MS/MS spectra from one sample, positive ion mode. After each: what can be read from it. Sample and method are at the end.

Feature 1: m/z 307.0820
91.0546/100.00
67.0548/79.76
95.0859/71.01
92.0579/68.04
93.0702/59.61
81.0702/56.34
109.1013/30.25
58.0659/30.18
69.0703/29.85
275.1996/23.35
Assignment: Tentative composition C16H11N4O3+. This spectrum alone may not be enough to confirm it. Retention 380 s.

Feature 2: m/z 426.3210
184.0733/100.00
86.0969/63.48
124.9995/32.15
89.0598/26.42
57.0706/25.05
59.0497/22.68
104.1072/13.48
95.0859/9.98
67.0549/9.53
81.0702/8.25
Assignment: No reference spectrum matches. Formula: undetermined. By mass alone: 104.1072 C5H14NO+, 95.0859 C7H11+, 89.0598 C4H9O2+, 86.0969 C5H12N+, 81.0702 C6H9+, 67.0549 C5H7+, 59.0497 C3H7O+, 57.0706 C4H9+. Retention 380 s.

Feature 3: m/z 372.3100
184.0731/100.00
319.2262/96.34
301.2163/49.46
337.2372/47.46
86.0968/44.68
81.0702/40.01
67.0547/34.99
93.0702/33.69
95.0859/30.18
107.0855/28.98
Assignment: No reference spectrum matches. Formula: undetermined. By mass alone: 95.0859 C7H11+, 93.0702 C7H9+, 86.0968 C5H12N+, 81.0702 C6H9+, 67.0547 C5H7+. Retention 380 s.

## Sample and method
Source: Papio
Mass spectrometer: Q Exactive
Preparation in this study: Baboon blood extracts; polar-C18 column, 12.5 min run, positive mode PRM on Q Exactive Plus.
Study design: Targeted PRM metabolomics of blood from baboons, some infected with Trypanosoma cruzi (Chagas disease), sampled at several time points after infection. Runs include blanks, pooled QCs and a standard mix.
Material: blood
Method: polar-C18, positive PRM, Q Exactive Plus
Data set: Massive UTEP BB Pos PRM 04192019
